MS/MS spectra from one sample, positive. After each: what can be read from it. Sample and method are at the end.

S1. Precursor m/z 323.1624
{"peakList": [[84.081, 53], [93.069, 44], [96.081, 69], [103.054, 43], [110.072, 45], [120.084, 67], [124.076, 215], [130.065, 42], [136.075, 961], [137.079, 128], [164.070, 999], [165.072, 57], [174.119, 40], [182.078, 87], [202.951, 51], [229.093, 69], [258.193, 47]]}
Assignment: The ion is C16H23N2O5+. This scan alone may not settle the call. Estimated probability 0.92. RT = 190 s.
Peak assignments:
- 84.081: C5H10N+
- 93.069: C7H9+
- 96.081: C6H10N+
- 103.054: C8H7+
- 124.076: C7H10NO+
- 130.065: C9H8N+
- 136.075: C8H10NO+
- 164.070: C9H10NO2+
- 182.078: C9H12NO3+

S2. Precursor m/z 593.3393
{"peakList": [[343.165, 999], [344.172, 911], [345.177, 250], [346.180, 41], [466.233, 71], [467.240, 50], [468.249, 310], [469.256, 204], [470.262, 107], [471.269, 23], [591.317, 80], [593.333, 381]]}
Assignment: C33H45N4O6+; most likely C33H44N4O6 as [M+H]+. No structure assigned. Class: Tetrapyrroles and derivatives. Estimated probability 0.88. RT = 245 s.
Peak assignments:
- 344.172: C22H22N3O+
- 467.240: C28H35O6+
- 469.256: C28H37O6+
- 593.333: precursor
Possible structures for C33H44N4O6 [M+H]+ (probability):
- 12% CCC1=C(C)C(=O)NC1CC1=NC(=Cc2[nH]c(CC3NC(=O)C(CC)C3C)c(C)c2CCC(=O)O)C(CCC(=O)O)=C1C (in silico)
- 4% CCC=C(C)C(Cc1[nH]c(C=C2N=C(CC3NC(=O)C(C)=C3CC)C(C)=C2CCC(=O)O)c(CCC(=O)O)c1C)NC=O
- 84% not listed

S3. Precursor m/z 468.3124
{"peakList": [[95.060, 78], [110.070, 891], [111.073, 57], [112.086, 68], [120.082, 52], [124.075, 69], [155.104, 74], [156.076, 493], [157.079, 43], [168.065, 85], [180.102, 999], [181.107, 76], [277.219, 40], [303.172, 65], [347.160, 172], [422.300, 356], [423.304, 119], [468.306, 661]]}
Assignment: Best ion formula, uncertain: C24H42N3O6+. Estimated probability 0.77. RT = 242 s.
Peak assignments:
- 95.060: C5H7N2+
- 110.070: C5H8N3+
- 112.086: C5H10N3+
- 124.075: C7H10NO+
- 156.076: C6H10N3O2+
- 168.065: C8H10NO3+
- 180.102: C10H14NO2+
- 422.300: C23H40N3O4+
- 468.306: precursor

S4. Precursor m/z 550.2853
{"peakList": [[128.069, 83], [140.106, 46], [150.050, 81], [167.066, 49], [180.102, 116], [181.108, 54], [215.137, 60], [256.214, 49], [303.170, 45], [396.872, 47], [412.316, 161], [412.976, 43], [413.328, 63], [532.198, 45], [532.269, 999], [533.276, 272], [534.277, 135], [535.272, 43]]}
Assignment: C27H45NNaO7S+; most likely C27H45NO7S as [M+Na]+. No structure assigned. Class: Steroids and steroid derivatives. This ion alone may not settle the call. Estimated probability 0.90. RT = 218 s.
Peak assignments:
- 140.106: C8H14NO+
- 167.066: C7H12NaO3+
- 215.137: C13H20NaO+
- 412.316: C25H43NNaO2+
- 413.328: C24H45O5+
- 532.269: C27H43NNaO6S+

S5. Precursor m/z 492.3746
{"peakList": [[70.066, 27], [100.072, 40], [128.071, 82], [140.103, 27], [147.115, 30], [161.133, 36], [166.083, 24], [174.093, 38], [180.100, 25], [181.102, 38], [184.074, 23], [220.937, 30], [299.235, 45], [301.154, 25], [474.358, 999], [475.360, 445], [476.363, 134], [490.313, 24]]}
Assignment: C29H50NO5+; most likely C29H49NO5 as [M+H]+. No structure assigned. Class: Steroids and steroid derivatives. Estimated probability 0.90. RT = 241 s.
Peak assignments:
- 128.071: C6H10NO2+
- 299.235: C21H31O+
- 474.358: C29H48NO4+

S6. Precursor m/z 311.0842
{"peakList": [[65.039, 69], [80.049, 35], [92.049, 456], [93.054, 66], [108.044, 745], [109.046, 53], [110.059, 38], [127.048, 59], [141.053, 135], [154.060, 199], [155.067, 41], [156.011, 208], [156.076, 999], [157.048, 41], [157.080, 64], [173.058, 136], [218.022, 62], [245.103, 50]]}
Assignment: [M+H]+ of C12H14N4O4S; best candidate, uncertain: Sulfadimethoxine, COc1cc(NS(=O)(=O)c2ccc(N)cc2)nc(OC)n1. This scan alone may not settle the call. Estimated probability 0.62. RT = 234 s.
Peak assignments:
- 65.039: C5H5+
- 92.049: C6H6N+
- 108.044: C6H6NO+
- 127.048: C5H7N2O2+
- 154.060: C6H8N3O2+
- 156.011: C6H6NO2S+
- 156.076: C6H10N3O2+
- 157.048: C7H9O4+
- 218.022: C6H8N3O4S+
- 245.103: C12H13N4O2+
Possible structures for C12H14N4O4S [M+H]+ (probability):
- 62% Sulfadimethoxine, COc1cc(NS(=O)(=O)c2ccc(N)cc2)nc(OC)n1
- 6% Sulfadoxine, COc1ncnc(NS(=O)(=O)c2ccc(N)cc2)c1OC
- 5% sulphamoprine, COc1cc(OC)nc(NS(=O)(=O)c2ccc(N)cc2)n1
- 27% not listed

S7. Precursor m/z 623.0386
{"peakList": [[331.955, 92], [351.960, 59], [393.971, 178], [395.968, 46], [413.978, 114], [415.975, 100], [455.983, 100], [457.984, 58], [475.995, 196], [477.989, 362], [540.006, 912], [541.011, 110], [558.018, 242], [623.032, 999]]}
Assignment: Reads as inorganic or metal-containing ion. This scan alone may not settle the call. Estimated probability 0.76. RT = 197 s

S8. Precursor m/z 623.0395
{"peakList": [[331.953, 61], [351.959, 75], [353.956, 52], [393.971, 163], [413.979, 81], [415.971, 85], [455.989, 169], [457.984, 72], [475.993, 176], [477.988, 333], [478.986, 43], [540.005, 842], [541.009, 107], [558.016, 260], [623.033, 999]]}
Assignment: Reads as inorganic or metal-containing ion. This scan alone may not settle the call. Estimated probability 0.76. RT = 37 s

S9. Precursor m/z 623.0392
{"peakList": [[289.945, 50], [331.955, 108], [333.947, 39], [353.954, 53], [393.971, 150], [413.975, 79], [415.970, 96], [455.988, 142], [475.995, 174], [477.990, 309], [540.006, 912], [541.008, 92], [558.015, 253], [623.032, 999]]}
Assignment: Reads as inorganic or metal-containing ion. This scan alone may not settle the call. Estimated probability 0.75. RT = 100 s

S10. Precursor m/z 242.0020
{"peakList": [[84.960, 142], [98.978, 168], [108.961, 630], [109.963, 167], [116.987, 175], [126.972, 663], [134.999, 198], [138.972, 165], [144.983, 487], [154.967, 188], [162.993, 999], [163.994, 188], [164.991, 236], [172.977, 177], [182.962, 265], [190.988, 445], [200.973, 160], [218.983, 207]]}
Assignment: Reads as inorganic or metal-containing ion. Estimated probability 0.80. RT = 12 s

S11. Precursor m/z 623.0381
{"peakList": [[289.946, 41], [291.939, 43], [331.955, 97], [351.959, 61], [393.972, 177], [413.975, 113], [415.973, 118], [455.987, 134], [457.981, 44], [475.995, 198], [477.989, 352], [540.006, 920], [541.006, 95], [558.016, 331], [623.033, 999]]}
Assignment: Reads as inorganic or metal-containing ion. This scan alone may not settle the call. Estimated probability 0.77. RT = 2 s

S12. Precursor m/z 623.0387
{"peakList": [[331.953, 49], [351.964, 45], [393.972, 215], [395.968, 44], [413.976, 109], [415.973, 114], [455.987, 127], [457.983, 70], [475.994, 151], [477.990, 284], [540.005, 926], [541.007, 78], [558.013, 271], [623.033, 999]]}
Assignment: Reads as inorganic or metal-containing ion. This scan alone may not settle the call. Estimated probability 0.76. RT = 132 s

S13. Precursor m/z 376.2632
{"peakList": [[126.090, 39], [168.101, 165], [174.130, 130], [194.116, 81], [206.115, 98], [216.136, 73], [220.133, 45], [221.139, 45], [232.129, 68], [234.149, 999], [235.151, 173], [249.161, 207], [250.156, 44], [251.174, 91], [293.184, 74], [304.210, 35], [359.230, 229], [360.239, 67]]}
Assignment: C21H34N3O3+; most likely C21H33N3O3 as [M+H]+. No structure assigned. This scan alone may not settle the call. Estimated probability 0.81. RT = 224 s.
Peak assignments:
- 168.101: C9H14NO2+
- 194.116: C11H16NO2+
- 206.115: C12H16NO2+
- 216.136: C14H18NO+
- 220.133: C13H18NO2+
- 232.129: C14H18NO2+
- 234.149: C14H20NO2+
- 251.174: C14H23N2O2+
- 293.184: C16H25N2O3+
- 359.230: C21H31N2O3+

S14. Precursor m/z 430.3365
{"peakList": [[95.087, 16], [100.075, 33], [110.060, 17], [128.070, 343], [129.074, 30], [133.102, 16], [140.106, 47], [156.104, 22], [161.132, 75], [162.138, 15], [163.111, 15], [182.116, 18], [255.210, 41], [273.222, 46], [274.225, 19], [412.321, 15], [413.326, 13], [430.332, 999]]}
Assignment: C27H44NO3+; most likely C27H43NO3 as [M+H]+. No structure assigned. Class: Steroids and steroid derivatives. Estimated probability 0.84. RT = 251 s.
Peak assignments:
- 95.087: C7H11+
- 100.075: C5H10NO+
- 110.060: C6H8NO+
- 128.070: C6H10NO2+
- 133.102: C10H13+
- 140.106: C8H14NO+
- 161.132: C12H17+
- 163.111: C11H15O+
- 182.116: C10H16NO2+
- 255.210: C19H27+
- 273.222: C19H29O+
- 412.321: C27H42NO2+
- 430.332: precursor

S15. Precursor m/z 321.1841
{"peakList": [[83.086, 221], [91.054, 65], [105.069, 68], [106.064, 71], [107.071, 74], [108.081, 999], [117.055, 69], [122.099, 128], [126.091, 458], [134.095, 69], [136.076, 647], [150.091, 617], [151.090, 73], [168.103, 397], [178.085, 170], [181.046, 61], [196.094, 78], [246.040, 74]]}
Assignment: Best ion formula, uncertain: C17H25N2O4+. This scan alone may not settle the call. Estimated probability 0.67. RT = 237 s.
Peak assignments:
- 83.086: C6H11+
- 91.054: C7H7+
- 105.069: C8H9+
- 106.064: C7H8N+
- 107.071: C4H11O3+
- 108.081: C7H10N+
- 117.055: C5H9O3+
- 126.091: C7H12NO+
- 134.095: C9H12N+
- 136.076: C8H10NO+
- 150.091: C9H12NO+
- 168.103: C9H14NO2+
- 178.085: C10H12NO2+
- 196.094: C10H14NO3+

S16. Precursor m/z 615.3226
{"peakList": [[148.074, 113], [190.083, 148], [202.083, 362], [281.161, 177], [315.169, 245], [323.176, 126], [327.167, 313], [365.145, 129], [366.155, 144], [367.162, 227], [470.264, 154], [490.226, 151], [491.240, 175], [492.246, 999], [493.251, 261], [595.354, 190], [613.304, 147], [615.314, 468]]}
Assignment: [M+Na]+ of C33H44N4O6; best candidate, uncertain: Urobilinogen, CCC1=C(C)C(Cc2[nH]c(Cc3[nH]c(CC4NC(=O)C(C)=C4CC)c(C)c3CCC(=O)O)c(CCC(=O)O)c2C)NC1=O. Class: Tetrapyrroles and derivatives. Estimated probability 0.52. RT = 248 s.
Peak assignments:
- 366.155: C22H21N3NaO+
- 615.314: precursor
Possible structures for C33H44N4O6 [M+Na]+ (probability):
- 52% Urobilinogen, CCC1=C(C)C(Cc2[nH]c(Cc3[nH]c(CC4NC(=O)C(C)=C4CC)c(C)c3CCC(=O)O)c(CCC(=O)O)c2C)NC1=O
- 7% CCC1=C(C)C(Cc2[nH]c(Cc3[nH]c(CC4NC(=O)C(CC)=C4C)c(C)c3CCC(=O)O)c(CCC(=O)O)c2C)NC1=O
- 41% not listed

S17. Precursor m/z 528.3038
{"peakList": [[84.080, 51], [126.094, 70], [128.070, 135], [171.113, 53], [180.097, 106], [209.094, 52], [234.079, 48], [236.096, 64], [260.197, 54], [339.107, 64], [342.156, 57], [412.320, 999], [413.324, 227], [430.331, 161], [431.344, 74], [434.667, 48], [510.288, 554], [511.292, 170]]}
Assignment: C27H46NO7S+; most likely C27H45NO7S as [M+H]+. No structure assigned. Class: Steroids and steroid derivatives. This scan alone may not settle the call. Estimated probability 0.90. RT = 219 s.
Peak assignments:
- 84.080: C5H10N+
- 128.070: C6H10NO2+
- 209.094: C15H13O+
- 234.079: C9H16NO4S+
- 236.096: C9H18NO4S+
- 412.320: C24H46NO2S+
- 430.331: C27H44NO3+
- 510.288: C27H44NO6S+

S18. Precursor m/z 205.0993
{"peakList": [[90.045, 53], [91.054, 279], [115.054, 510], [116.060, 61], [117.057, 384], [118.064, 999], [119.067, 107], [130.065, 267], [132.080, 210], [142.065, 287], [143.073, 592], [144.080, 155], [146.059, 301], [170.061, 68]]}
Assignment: C11H13N2O2+; most likely C11H12N2O2 as [M+H]+. No structure assigned. Class: Indoles and derivatives. Estimated probability 0.86. RT = 59 s.
Peak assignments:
- 91.054: C7H7+
- 115.054: C9H7+
- 118.064: C8H8N+
- 130.065: C9H8N+
- 132.080: C9H10N+
- 142.065: C10H8N+
- 144.080: C10H10N+
- 146.059: C9H8NO+
- 170.061: C11H8NO+
Possible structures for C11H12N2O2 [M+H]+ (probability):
- 16% Tryptophan, NC(Cc1c[nH]c2ccccc12)C(=O)O
- 84% not listed

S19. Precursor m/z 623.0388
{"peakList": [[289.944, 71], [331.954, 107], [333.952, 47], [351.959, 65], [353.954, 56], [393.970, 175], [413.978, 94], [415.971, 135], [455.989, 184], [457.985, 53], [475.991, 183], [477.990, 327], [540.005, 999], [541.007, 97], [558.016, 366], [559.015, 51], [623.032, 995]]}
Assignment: Reads as inorganic or metal-containing ion. This scan alone may not settle the call. Estimated probability 0.76. RT = 164 s

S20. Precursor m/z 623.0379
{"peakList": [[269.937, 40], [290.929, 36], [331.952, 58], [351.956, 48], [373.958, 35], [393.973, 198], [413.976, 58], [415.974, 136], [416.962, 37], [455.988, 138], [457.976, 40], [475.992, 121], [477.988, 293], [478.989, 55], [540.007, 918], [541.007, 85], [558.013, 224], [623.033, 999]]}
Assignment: Reads as inorganic or metal-containing ion. This scan alone may not settle the call. Estimated probability 0.76. RT = 228 s

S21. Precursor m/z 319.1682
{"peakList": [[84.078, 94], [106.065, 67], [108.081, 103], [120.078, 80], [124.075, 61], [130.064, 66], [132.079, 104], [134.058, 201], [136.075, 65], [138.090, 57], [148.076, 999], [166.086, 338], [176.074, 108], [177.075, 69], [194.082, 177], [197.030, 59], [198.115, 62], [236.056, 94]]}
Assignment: C17H23N2O4+; most likely C17H22N2O4 as [M+H]+. No structure assigned. Estimated probability 0.84. RT = 229 s.
Peak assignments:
- 106.065: C7H8N+
- 108.081: C7H10N+
- 124.075: C7H10NO+
- 130.064: C9H8N+
- 132.079: C9H10N+
- 134.058: C8H8NO+
- 136.075: C8H10NO+
- 138.090: C8H12NO+
- 148.076: C9H10NO+
- 166.086: C9H12NO2+
- 194.082: C10H12NO3+

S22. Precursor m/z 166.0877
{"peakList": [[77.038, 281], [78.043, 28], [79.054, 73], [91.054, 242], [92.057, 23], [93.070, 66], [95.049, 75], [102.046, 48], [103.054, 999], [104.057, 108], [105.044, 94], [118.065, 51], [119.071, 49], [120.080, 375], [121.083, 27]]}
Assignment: [M+H]+ of C9H11NO2; best candidate, uncertain: Phenylalanine, NC(Cc1ccccc1)C(=O)O. Estimated probability 0.67. RT = 32 s.
Peak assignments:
- 77.038: C6H5+
- 79.054: C6H7+
- 91.054: C7H7+
- 93.070: C7H9+
- 95.049: C6H7O+
- 103.054: C8H7+
- 118.065: C8H8N+
- 120.080: C8H10N+
Possible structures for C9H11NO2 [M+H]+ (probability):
- 67% Phenylalanine, NC(Cc1ccccc1)C(=O)O
- 33% not listed

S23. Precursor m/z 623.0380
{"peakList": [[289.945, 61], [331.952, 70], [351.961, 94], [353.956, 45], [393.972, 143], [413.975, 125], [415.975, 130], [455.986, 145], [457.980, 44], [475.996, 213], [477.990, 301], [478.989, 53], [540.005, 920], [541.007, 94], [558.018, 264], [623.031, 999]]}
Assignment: Reads as inorganic or metal-containing ion. This scan alone may not settle the call. Estimated probability 0.77. RT = 70 s

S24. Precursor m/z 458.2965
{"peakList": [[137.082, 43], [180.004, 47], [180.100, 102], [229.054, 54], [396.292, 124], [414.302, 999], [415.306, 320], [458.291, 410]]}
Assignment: Best ion formula, uncertain: C27H40NO5+. Estimated probability 0.87. RT = 234 s.
Peak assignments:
- 180.100: C10H14NO2+
- 414.302: C26H40NO3+
- 458.291: precursor

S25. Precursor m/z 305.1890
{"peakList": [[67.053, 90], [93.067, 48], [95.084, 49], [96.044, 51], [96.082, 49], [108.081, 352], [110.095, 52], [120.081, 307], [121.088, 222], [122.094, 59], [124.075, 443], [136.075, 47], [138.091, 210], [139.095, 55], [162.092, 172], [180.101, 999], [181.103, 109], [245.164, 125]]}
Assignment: Best ion formula, uncertain: C17H25N2O3+. Estimated probability 0.66. RT = 223 s.
Peak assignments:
- 67.053: C5H7+
- 93.067: C2H9N2O2+
- 95.084: C7H11+
- 96.044: C5H6NO+
- 96.082: C6H10N+
- 108.081: C7H10N+
- 110.095: C7H12N+
- 120.081: C8H10N+
- 122.094: C8H12N+
- 124.075: C7H10NO+
- 136.075: C8H10NO+
- 138.091: C8H12NO+
- 162.092: C10H12NO+
- 180.101: C10H14NO2+
- 245.164: C15H21N2O+

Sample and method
Species: Homo sapiens
MS platform: maXis
Preparation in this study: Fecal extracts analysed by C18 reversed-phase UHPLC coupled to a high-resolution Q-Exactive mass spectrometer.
Material: feces
Clinical group: healthy
Project: IBD Severity Part 2 Human Samples
Keywords: Human, IBD, Fecal, Serum
MassIVE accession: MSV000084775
